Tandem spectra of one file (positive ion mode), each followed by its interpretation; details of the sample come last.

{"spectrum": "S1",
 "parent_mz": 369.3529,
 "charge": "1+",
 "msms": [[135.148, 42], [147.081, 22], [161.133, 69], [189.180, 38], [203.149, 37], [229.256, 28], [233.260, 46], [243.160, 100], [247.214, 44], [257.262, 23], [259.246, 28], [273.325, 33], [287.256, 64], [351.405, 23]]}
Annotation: The ion is C27H45+. A better scan would help confirm this. Much of the strong signal is not assigned to this ion. Elutes at 1930 s.

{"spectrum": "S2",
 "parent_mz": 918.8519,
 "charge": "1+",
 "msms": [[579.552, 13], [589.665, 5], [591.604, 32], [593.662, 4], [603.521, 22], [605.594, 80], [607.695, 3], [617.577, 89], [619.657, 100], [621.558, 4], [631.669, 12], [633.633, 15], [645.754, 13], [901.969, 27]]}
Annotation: Ion formula probably C58H112NO6+. Elutes at 1755 s.

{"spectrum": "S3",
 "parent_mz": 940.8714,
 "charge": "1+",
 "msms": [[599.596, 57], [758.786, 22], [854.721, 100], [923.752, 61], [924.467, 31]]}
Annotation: Ion formula probably C61H114NO5+. Elutes at 1788 s.

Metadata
Organism: Homo sapiens
Acquired on: LTQ Orbitrap Velos
This injection: material: cells; treatment: mock infection; strain: HEK293T-ACE2
Dataset: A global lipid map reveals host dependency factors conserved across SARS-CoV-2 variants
